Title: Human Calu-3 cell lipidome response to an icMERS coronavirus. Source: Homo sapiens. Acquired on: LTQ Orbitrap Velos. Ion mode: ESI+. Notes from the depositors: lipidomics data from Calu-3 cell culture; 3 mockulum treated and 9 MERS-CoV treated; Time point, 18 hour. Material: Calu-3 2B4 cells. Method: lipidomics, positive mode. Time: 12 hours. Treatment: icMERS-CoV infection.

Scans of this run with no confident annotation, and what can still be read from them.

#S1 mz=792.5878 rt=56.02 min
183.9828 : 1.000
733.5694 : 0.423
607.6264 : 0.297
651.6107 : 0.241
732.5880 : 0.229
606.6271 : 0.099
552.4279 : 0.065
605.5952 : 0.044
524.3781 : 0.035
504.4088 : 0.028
Best ion formula, uncertain: C46H83NO7P+. A better scan would help confirm this. Much of the strong signal is not assigned to this ion.

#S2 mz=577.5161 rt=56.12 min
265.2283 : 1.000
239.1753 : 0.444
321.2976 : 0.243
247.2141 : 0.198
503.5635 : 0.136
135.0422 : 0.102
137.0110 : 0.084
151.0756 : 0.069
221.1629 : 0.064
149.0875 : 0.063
Composition C37H69O4+; not identified further. A better scan would help confirm this.

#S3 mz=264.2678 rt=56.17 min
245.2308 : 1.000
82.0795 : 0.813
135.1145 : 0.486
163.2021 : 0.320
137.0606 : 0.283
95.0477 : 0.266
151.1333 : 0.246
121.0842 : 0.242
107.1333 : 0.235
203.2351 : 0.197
Best ion formula, uncertain: C18H34N+. Another ion of the same compound would help confirm this.

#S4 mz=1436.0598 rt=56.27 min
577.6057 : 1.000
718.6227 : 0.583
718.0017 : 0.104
Best ion formula, uncertain: C78H153N2O16P2+. Another ion of the same compound would help confirm this. Much of the strong signal is not assigned to this ion.

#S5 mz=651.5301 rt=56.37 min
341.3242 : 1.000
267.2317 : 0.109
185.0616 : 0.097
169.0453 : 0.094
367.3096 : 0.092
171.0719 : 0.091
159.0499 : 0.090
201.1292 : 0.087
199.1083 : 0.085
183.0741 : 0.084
Composition C43H71O4+; not identified further. A better scan would help confirm this. Much of the strong signal is not assigned to this ion.

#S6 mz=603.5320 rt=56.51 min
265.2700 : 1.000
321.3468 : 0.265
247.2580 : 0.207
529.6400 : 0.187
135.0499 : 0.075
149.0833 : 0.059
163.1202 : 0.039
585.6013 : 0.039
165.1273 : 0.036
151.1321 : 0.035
Best ion formula, uncertain: C39H71O4+. Much of the strong signal is not assigned to this ion.

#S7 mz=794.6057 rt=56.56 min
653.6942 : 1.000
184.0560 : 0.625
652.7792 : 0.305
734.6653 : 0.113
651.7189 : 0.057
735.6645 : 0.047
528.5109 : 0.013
Best ion formula, uncertain: C46H85NO7P+. A better scan would help confirm this. Much of the strong signal is not assigned to this ion.

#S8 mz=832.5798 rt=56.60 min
146.9819 : 1.000 (C2H5NaO4P+)
184.0734 : 0.795
649.5176 : 0.504
341.3050 : 0.149 (C21H41O3+)
627.5351 : 0.085
489.2379 : 0.083 (C25H39NaO6P+)
124.9999 : 0.060
95.0854 : 0.052 (C7H11+)
119.0854 : 0.037
203.1795 : 0.033
Likely formula C46H84NO8P ([M+Na]+, ion C46H84NNaO8P+). Likely class: Glycerophospholipids. Estimated probability 0.73.

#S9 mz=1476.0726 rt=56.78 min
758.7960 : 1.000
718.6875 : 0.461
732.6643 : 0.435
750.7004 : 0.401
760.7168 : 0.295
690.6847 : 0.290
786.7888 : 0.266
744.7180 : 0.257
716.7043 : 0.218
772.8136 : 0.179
Best ion formula, uncertain: C84H153N2O14P2+. Another ion of the same compound would help confirm this. Much of the strong signal is not assigned to this ion.

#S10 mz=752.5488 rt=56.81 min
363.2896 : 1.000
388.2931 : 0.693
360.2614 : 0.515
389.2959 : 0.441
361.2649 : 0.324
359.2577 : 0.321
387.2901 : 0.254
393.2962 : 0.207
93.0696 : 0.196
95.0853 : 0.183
Best ion formula, uncertain: C43H77NO7P+. The selected precursor is its M+2 isotope peak. Estimated probability 0.77.

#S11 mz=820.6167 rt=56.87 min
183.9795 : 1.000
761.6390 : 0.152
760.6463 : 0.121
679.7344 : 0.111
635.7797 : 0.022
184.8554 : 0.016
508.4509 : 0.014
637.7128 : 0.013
Best ion formula, uncertain: C48H87NO7P+. A better scan would help confirm this. Estimated probability 0.70.

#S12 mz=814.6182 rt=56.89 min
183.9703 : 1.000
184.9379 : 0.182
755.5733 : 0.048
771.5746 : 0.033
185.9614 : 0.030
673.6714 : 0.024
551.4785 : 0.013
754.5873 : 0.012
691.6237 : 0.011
Best ion formula, uncertain: C46H87NO8P+. The selected precursor is its M+2 isotope peak.

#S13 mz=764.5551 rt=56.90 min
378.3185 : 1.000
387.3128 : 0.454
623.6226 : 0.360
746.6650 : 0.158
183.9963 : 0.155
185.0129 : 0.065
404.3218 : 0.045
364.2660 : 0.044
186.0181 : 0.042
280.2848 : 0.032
Best ion formula, uncertain: C44H79NO7P+. A better scan would help confirm this.

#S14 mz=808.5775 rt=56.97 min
184.0735 : 1.000
625.5173 : 0.768
146.9821 : 0.483 (C2H5NaO4P+)
749.5096 : 0.475 (C41H75NaO8P+)
808.5833 : 0.293 (C44H84NNaO8P+ (precursor))
603.5358 : 0.234 (C39H71O4+)
626.5208 : 0.116
750.5158 : 0.077
604.5396 : 0.034
185.0773 : 0.026
Best ion formula, uncertain: C44H84NNaO8P+. Likely class: Glycerophospholipids. A better scan would help confirm this. Estimated probability 0.67.

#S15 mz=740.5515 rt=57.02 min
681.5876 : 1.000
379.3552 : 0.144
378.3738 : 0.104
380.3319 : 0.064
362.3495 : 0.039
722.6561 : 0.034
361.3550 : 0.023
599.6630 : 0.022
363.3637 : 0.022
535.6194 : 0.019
Composition C40H80NNaO7P+; not identified further. A better scan would help confirm this.

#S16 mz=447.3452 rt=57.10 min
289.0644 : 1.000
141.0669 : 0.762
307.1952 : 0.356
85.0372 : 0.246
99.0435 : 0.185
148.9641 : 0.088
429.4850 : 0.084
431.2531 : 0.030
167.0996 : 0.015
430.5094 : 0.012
Likely formula C28H46O4 ([M+H]+, ion C28H47O4+). Much of the strong signal is not assigned to this ion.

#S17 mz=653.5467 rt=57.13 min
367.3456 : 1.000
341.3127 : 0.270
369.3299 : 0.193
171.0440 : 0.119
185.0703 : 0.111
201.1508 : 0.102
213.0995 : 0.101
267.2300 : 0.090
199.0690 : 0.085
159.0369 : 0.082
Composition C43H73O4+; not identified further. A better scan would help confirm this. Much of the strong signal is not assigned to this ion.

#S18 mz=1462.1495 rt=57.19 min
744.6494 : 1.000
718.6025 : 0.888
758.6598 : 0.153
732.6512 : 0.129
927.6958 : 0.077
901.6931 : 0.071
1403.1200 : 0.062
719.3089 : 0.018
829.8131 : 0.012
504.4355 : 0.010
Best ion formula, uncertain: C80H164N2NaO14P2+. Another ion of the same compound would help confirm this. Much of the strong signal is not assigned to this ion.

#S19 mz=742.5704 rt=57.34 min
683.4987 : 1.000 (C37H73NaO7P+)
537.5240 : 0.333 (C35H69O3+)
742.5724 : 0.289 (C40H82NNaO7P+ (precursor))
146.9819 : 0.185 (C2H5NaO4P+)
559.5065 : 0.106
184.0734 : 0.088
Likely formula C40H82NO7P ([M+Na]+, ion C40H82NNaO7P+). Estimated probability 0.95.

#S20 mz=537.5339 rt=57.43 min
282.2796 : 1.000 (C18H36NO+)
299.3062 : 0.430 (C18H39N2O+)
281.2962 : 0.232 (C18H37N2+)
283.2827 : 0.162
300.3093 : 0.068
537.5369 : 0.012 (C34H69N2O2+ (precursor))
Tentatively N-[2-(hexadecanoylamino)ethyl]hexadecanamide, CCCCCCCCCCCCCCCC(=O)NCCNC(=O)CCCCCCCCCCCCCCC or a related isomer (C34H68N2O2, [M+H]+). Likely class: Fatty Acyls. Estimated probability 0.68.
Ranked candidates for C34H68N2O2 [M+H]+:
N-[2-(hexadecanoylamino)ethyl]hexadecanamide, CCCCCCCCCCCCCCCC(=O)NCCNC(=O)CCCCCCCCCCCCCCC: 68%
something else: 32%

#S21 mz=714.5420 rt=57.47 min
378.3170 : 1.000 (C27H40N+)
337.3146 : 0.253
696.6769 : 0.164
364.3105 : 0.139
376.3156 : 0.107
390.3465 : 0.097
351.3809 : 0.042
573.6366 : 0.026
339.3346 : 0.024
392.3417 : 0.023
Composition C40H77NO7P+; not identified further. Likely class: Glycerophospholipids. A better scan would help confirm this. Estimated probability 0.97.

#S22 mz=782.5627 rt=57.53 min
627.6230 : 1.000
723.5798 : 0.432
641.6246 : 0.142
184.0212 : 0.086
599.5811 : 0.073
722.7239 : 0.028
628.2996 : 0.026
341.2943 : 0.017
Composition C42H82NNaO8P+; not identified further. A better scan would help confirm this.

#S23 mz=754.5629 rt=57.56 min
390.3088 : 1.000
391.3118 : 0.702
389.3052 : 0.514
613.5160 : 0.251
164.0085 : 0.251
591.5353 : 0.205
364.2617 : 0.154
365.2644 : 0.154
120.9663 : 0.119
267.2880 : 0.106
Unknown.

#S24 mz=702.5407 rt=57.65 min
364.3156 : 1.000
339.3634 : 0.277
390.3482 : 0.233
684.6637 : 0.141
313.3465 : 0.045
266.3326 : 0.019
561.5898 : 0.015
Best ion formula, uncertain: C39H77NO7P+. A better scan would help confirm this.

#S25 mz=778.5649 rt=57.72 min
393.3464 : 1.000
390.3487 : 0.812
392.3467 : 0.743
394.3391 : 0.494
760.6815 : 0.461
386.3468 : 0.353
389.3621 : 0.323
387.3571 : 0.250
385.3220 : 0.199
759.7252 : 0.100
Best ion formula, uncertain: C45H79NO7P+. The selected precursor is its M+2 isotope peak.

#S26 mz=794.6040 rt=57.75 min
184.0069 : 1.000
653.6187 : 0.461
734.5889 : 0.263
735.5905 : 0.235 (C44H82NO5P+•)
526.3649 : 0.106 (C29H53NO5P+)
733.6052 : 0.025
652.6594 : 0.023
508.4066 : 0.022
750.5999 : 0.015
Likely formula C46H84NO7P ([M+H]+, ion C46H85NO7P+). Likely class: Glycerophospholipids. A better scan would help confirm this. Estimated probability 0.79.

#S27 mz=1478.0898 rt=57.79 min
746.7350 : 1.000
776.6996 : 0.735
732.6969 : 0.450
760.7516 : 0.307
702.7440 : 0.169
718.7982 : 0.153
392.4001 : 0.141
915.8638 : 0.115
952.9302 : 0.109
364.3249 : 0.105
Composition C82H156N2NaO14P2+; not identified further. Another ion of the same compound would help confirm this. Much of the strong signal is not assigned to this ion.

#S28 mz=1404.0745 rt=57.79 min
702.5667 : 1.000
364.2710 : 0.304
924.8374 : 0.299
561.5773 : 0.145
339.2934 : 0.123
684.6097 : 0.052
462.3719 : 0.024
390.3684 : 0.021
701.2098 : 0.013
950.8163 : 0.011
Best ion formula, uncertain: C78H153N2O14P2+. Another ion of the same compound would help confirm this. Much of the strong signal is not assigned to this ion.

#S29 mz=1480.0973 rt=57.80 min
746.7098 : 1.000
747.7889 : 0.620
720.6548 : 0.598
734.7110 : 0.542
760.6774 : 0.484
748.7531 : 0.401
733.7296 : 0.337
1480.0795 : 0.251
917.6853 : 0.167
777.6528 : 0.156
Best ion formula, uncertain: C84H157N2O14P2+. Another ion of the same compound would help confirm this. Much of the strong signal is not assigned to this ion.

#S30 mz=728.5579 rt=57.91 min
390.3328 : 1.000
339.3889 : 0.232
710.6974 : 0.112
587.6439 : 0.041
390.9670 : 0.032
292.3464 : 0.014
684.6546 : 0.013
Best ion formula, uncertain: C41H79NO7P+. A better scan would help confirm this.

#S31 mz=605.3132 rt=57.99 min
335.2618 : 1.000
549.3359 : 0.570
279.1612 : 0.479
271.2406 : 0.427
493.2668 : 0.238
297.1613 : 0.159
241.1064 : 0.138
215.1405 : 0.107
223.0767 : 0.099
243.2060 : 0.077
Composition C33H51O6P2+; not identified further. A better scan would help confirm this.

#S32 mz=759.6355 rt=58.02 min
184.0281 : 1.000 (C8H9O3P+•)
618.6509 : 0.293
741.7288 : 0.115
294.3350 : 0.065
617.6940 : 0.024
605.7274 : 0.014
604.6780 : 0.012
Best ion formula, uncertain: C43H88N2O6P+. Estimated probability 0.51.

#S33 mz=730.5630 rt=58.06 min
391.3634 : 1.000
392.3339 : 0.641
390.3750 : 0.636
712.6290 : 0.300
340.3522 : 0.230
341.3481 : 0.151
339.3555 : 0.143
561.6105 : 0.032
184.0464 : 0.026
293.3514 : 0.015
Best ion formula, uncertain: C41H79NO7P+. The selected precursor is its M+2 isotope peak.

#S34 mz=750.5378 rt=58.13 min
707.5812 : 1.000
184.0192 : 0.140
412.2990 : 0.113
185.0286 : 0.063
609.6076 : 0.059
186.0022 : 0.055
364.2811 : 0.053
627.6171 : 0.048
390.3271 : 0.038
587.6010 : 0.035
Composition C41H78NNaO7P+; not identified further. A better scan would help confirm this. Much of the strong signal is not assigned to this ion.
